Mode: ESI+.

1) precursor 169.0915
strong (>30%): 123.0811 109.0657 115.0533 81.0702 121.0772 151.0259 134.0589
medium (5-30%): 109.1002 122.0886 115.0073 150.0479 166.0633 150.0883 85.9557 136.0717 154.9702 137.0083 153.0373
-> Formula: undetermined. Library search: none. tR 1.5 min.

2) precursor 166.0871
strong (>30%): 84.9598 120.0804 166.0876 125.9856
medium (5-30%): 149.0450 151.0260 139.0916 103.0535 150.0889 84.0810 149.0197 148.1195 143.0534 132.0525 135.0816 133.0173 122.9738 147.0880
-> Ion formula probably C9H12NO2+. Some main peaks are unassigned, so the spectrum may be mixed. tR 1.6 min.

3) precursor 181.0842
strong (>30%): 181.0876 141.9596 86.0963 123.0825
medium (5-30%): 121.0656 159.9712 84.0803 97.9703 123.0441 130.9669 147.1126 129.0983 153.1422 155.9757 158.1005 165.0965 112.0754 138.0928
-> Formula: undetermined. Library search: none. tR 1.6 min.

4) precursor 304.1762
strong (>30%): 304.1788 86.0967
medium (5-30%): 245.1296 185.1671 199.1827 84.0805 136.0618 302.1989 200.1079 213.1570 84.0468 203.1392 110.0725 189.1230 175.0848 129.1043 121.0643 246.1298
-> Ion formula probably C15H22N5O2+. This scan alone may not settle the call. tR 1.6 min.

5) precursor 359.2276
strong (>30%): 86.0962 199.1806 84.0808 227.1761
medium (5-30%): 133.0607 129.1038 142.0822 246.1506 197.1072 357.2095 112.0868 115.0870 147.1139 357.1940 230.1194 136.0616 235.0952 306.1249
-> C16H31N4O5+; most likely C16H30N4O5 as [M+H]+. No structure assigned. Likely class: Polypeptides. This scan alone may not settle the call. Confidence 0.88. tR 1.6 min.
Ranked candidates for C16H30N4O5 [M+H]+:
- Ile-Leu-Asn, CCC(C)C(N)C(=O)NC(CC(C)C)C(=O)NC(CC(N)=O)C(=O)O, p=0.04
- Leu-Ile-Asn, CCC(C)C(NC(=O)C(N)CC(C)C)C(=O)NC(CC(N)=O)C(=O)O, p=0.03
- Leu-Leu-Asn, CC(C)CC(N)C(=O)NC(CC(C)C)C(=O)NC(CC(N)=O)C(=O)O, p=0.03
- not listed, p=0.90
Assigned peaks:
- 84.0808 = C5H10N+
- 86.0962 = C5H12N+
- 112.0868 = C5H10N3+
- 115.0870 = C5H11N2O+
- 133.0607 = C4H9N2O3+
- 136.0616 = C4H10NO4+
- 147.1139 = C6H15N2O2+
- 197.1072 = C13H13N2+
- 199.1806 = C11H23N2O+
- 227.1761 = C12H23N2O2+
- 230.1194 = C14H16NO2+
- 246.1506 = C15H20NO2+

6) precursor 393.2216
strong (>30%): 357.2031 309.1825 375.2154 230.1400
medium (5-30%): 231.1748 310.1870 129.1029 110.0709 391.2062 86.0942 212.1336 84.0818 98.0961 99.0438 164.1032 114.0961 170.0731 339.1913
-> Ion formula probably C17H33N2O8+. This scan alone may not settle the call. Confidence 0.78. tR 1.6 min.
Assigned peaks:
- 84.0818 = C5H10N+
- 98.0961 = C6H12N+
- 99.0438 = C5H7O2+
- 129.1029 = C6H13N2O+
- 170.0731 = C12H10O+•
- 230.1400 = C11H20NO4+
- 231.1748 = C16H23O+
- 309.1825 = C16H25N2O4+ (CH8O4 lost)
- 339.1913 = C17H27N2O5+ (3 H2O lost)
- 357.2031 = C17H29N2O6+ (2 H2O lost)
- 375.2154 = C17H31N2O7+ (H2O lost)

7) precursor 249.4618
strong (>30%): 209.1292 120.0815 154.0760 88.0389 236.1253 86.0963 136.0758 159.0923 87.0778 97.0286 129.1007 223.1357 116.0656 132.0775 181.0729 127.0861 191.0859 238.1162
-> Formula: undetermined. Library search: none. tR 1.6 min.

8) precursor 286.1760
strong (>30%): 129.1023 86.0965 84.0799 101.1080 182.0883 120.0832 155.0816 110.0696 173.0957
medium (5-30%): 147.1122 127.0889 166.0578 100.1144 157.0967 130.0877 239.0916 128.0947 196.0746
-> Ion formula probably C13H24N3O4+. This scan alone may not settle the call. tR 1.6 min.

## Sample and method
Organism or sample type: Eggerthella lenta
Acquired on: maXis
Preparation in this study: Anaerobic culture 72 h at 37 C in ISP2 with 1% arginine; untargeted LC-MS on a maXis QTOF.
Sample metadata: setting: anaerobic, 37 C; medium: ISP2 with 1% arginine; strain: DSM11767; time: 72 h; method: maXis
Data set: UCSF E lenta cultures of 30 isolates
